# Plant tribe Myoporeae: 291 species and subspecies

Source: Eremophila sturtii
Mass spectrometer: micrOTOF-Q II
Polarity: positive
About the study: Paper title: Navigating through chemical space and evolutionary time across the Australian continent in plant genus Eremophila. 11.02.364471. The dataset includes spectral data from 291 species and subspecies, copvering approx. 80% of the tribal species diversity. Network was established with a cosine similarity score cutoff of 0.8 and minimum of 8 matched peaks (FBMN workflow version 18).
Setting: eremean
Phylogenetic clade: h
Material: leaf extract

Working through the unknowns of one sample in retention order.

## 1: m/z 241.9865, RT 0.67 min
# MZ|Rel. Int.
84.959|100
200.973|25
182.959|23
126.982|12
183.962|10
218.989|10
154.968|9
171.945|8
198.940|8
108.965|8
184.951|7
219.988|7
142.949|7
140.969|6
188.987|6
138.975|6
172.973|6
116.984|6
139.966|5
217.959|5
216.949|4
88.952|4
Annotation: Likely inorganic or metal-containing ion.

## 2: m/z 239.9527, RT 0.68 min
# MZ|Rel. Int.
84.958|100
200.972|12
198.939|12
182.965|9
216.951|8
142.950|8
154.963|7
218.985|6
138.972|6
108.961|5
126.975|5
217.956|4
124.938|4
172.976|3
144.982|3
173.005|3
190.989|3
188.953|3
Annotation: Likely inorganic or metal-containing ion.

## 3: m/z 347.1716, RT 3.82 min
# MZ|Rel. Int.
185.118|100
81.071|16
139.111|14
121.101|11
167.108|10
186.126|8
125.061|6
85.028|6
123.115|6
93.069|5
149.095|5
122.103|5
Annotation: Best ion formula, uncertain: C16H27O8+.
Peak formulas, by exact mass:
- 185.118 C10H17O3+
- 167.108 C10H15O2+
- 149.095 C10H13O+
- 139.111 C9H15O+
- 125.061 C7H9O2+
- 123.115 C9H15+
- 121.101 C9H13+
- 93.069 C7H9+
- 85.028 C4H5O2+
- 81.071 C6H9+
Possible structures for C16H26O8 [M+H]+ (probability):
- nepetaside, CC1COC(=O)C2C(C)C(OC3OC(CO)C(O)C(O)C3O)CC12 0.09
- CC1CCC2C(COC3OC(CO)C(O)C(O)C3O)COC(=O)C12 0.03
- other 0.88

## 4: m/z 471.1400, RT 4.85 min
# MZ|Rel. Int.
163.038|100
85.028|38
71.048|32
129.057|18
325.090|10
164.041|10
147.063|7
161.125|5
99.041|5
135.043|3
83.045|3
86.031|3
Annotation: Likely metal adduct ion.

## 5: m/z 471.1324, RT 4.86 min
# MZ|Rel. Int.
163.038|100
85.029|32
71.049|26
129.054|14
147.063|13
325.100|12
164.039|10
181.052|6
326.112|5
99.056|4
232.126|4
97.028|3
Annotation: Likely metal adduct ion.

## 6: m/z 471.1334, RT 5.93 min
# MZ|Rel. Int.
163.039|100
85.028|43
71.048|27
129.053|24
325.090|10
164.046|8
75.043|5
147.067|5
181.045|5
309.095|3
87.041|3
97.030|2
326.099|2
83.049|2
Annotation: Likely metal adduct ion.

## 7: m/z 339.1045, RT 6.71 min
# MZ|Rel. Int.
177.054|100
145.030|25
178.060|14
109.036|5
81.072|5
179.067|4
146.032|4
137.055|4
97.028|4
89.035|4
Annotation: Best ion formula, uncertain: C16H19O8+.
Peak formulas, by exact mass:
- 177.054 C10H9O3+
- 145.030 C9H5O2+

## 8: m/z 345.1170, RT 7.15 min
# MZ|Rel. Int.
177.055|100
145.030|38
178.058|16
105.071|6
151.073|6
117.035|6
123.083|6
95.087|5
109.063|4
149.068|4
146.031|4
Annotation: Best ion formula, uncertain: C15H21O9+.
Peak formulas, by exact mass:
- 177.055 C10H9O3+
- 145.030 C9H5O2+
- 117.035 C8H5O+
- 105.071 C8H9+
Possible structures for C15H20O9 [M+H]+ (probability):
- COc1cc(C=CC(=O)OC(O)C(O)C(O)C(O)CO)ccc1O (in silico) 0.17
- other 0.83

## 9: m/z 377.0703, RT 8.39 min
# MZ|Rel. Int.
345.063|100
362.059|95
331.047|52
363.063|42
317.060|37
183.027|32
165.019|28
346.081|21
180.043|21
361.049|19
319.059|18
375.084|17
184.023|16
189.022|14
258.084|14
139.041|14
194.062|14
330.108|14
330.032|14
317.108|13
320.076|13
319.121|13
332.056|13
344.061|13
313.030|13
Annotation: Likely metal adduct ion. A better scan would help confirm this.

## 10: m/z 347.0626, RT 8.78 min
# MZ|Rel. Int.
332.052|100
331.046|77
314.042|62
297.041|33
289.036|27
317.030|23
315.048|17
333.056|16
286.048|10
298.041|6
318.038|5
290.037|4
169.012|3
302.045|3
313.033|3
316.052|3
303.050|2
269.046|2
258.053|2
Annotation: Likely metal adduct ion. A better scan would help confirm this.

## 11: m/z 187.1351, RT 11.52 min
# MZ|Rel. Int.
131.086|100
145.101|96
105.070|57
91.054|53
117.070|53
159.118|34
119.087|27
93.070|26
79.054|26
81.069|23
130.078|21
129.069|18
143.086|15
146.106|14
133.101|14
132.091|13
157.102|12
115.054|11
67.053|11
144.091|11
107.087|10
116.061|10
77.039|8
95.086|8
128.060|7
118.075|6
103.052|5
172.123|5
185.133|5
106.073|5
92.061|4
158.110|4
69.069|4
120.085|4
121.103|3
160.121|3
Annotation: Best ion formula, uncertain: C10H19O3+.

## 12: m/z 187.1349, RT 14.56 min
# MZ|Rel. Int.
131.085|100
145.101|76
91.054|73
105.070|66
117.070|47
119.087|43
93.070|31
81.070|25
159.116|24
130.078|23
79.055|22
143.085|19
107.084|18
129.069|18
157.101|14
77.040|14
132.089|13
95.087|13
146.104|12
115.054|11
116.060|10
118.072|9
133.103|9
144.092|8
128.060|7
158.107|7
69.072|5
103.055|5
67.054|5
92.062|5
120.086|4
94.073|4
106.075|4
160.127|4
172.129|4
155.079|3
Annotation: Best ion formula, uncertain: C10H19O3+.
Peak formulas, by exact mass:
- 133.103 C10H13+
- 119.087 C9H11+
- 117.070 C9H9+
- 107.084 C8H11+
- 105.070 C8H9+
- 103.055 C8H7+
- 95.087 C7H11+
- 93.070 C7H9+
- 91.054 C7H7+
- 81.070 C6H9+
- 79.055 C6H7+
- 77.040 C6H5+
- 67.054 C5H7+

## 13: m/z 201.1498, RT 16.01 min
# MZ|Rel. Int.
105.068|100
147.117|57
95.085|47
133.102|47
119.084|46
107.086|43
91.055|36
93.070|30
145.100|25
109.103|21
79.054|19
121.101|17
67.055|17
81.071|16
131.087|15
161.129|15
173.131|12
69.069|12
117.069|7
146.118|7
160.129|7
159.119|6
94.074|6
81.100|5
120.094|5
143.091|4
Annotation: Best ion formula, uncertain: C11H21O3+.
Peak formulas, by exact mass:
- 147.117 C11H15+
- 133.102 C10H13+
- 131.087 C10H11+
- 121.101 C9H13+
- 119.084 C9H11+
- 117.069 C9H9+
- 109.103 C8H13+
- 107.086 C8H11+
- 105.068 C8H9+
- 95.085 C7H11+
- 93.070 C7H9+
- 91.055 C7H7+
- 81.071 C6H9+
- 79.054 C6H7+
- 69.069 C5H9+
- 67.055 C5H7+

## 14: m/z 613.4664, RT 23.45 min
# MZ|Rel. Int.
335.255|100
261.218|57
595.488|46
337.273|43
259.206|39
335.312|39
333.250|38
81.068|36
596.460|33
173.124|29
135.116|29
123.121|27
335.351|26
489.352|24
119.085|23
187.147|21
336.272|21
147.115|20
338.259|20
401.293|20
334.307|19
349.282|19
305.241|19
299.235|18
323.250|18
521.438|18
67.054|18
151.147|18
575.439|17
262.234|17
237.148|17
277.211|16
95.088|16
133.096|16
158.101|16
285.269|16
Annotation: Best ion formula, uncertain: C35H65O8+.

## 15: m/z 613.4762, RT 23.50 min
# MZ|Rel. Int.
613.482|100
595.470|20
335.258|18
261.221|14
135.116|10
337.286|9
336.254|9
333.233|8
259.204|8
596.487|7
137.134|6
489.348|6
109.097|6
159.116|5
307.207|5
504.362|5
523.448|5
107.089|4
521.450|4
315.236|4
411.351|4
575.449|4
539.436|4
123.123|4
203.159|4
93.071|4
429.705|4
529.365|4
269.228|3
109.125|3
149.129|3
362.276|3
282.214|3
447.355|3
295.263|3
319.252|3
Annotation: Best ion formula, uncertain: C39H65O5+.
Peak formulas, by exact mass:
- 613.482 precursor
- 595.470 C39H63O4+
- 523.448 C36H59O2+
- 521.450 C33H61O4+
- 411.351 C25H47O4+
- 337.286 C25H37+
- 335.258 C21H35O3+
- 307.207 C22H27O+
- 295.263 C19H35O2+
- 269.228 C20H29+
- 261.221 C18H29O+
- 259.204 C18H27O+
- 159.116 C12H15+
- 137.134 C10H17+
- 135.116 C10H15+
- 93.071 C7H9+
